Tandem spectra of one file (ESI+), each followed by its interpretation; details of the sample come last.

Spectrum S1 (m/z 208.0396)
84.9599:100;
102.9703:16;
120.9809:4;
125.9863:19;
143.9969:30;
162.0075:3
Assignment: Likely calcium adduct ion: CaC7H10N3O2+. Estimated probability 0.80. Retention time: 4.7 min.

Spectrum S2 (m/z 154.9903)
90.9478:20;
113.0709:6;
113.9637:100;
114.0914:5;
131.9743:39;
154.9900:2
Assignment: Reads as inorganic or metal-containing ion. Estimated probability 0.65. Retention time: 4.9 min.

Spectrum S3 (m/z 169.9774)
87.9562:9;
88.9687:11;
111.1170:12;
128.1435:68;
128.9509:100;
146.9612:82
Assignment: Reads as inorganic or metal-containing ion. Estimated probability 0.80. Retention time: 4.9 min.

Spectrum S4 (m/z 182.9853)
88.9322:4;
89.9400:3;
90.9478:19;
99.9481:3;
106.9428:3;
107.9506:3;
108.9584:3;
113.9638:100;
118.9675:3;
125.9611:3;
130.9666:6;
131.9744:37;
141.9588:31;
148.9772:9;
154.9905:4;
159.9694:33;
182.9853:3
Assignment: Reads as inorganic or metal-containing ion. Estimated probability 0.80. Retention time: 4.9 min.

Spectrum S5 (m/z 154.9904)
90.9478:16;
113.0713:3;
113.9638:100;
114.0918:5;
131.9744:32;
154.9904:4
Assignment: Reads as inorganic or metal-containing ion. Estimated probability 0.80. Retention time: 4.9 min.

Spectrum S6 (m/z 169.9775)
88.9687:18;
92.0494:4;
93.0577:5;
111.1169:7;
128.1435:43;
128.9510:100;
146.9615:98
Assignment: Reads as inorganic or metal-containing ion. Estimated probability 0.80. Retention time: 4.9 min.

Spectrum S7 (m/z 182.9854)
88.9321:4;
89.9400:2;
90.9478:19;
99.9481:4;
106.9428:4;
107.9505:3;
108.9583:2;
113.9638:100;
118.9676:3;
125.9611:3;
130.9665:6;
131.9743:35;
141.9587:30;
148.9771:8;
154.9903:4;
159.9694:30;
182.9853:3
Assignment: Reads as inorganic or metal-containing ion. Estimated probability 0.80. Retention time: 5.0 min.

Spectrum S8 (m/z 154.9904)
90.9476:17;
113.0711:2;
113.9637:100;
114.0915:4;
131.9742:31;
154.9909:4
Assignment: Reads as inorganic or metal-containing ion. Estimated probability 0.80. Retention time: 5.0 min.

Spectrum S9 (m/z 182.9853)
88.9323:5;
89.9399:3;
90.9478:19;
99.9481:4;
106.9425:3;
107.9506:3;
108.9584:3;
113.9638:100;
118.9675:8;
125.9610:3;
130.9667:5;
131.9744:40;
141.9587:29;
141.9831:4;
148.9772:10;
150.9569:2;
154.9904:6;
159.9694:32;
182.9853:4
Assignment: Reads as inorganic or metal-containing ion. Estimated probability 0.80. Retention time: 5.2 min.

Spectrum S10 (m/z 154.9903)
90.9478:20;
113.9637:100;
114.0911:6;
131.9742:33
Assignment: Reads as inorganic or metal-containing ion. Estimated probability 0.65. Retention time: 5.2 min.

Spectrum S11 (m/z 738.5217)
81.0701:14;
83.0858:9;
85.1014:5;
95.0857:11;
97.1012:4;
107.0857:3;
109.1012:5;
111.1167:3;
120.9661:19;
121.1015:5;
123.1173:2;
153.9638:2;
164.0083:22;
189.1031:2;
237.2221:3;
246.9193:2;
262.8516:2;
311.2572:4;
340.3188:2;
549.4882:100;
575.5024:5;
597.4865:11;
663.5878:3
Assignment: By mass alone: 95.0857 C7H11+, 85.1014 C6H13+, 83.0858 C6H11+, 81.0701 C6H9+. Retention time: 5.2 min.

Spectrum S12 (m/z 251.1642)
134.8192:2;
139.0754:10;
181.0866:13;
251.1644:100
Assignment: Likely formula C15H22O3 ([M+H]+, ion C15H23O3+). Estimated probability 0.73. Retention time: 5.3 min.
Ranked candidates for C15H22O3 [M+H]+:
  1-(3,5-dimethoxyphenyl)heptan-1-one, CCCCCCC(=O)c1cc(OC)cc(OC)c1, p=6%
  COc1oc(CCCC=C(C)C)c(C)c(=O)c1C (in silico), p=4%
  CC(=O)c1cc(C)c(OCCC(C)C)c(C)c1O (in silico), p=3%
  other, p=87%

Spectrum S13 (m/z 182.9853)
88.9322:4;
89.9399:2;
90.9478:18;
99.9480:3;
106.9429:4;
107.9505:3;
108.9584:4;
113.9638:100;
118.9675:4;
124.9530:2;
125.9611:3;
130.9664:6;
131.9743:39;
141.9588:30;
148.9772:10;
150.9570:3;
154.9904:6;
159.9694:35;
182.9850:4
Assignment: Reads as inorganic or metal-containing ion. Estimated probability 0.80. Retention time: 5.3 min.

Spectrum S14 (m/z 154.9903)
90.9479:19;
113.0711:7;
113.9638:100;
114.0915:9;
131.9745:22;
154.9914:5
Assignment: Reads as inorganic or metal-containing ion. Estimated probability 0.65. Retention time: 5.3 min.

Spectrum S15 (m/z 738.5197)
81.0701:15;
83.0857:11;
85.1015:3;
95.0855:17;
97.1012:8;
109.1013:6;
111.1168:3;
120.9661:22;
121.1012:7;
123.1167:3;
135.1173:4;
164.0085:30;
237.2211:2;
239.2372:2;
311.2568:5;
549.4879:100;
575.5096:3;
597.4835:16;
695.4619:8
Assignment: By mass alone: 121.1012 C9H13+, 109.1013 C8H13+, 97.1012 C7H13+, 95.0855 C7H11+, 83.0857 C6H11+, 81.0701 C6H9+. Retention time: 5.3 min.

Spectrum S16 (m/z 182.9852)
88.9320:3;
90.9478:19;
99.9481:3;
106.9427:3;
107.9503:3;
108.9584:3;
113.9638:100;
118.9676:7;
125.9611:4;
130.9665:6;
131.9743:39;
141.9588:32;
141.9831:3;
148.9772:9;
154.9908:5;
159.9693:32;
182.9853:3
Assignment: Reads as inorganic or metal-containing ion. Estimated probability 0.80. Retention time: 5.3 min.

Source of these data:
The study covers: Pseudomonas, Bacillus
MS platform: Q Exactive
Medium: LB
Strain: 1606
Time: 96 hours
Title: Pseud Bac timecourse
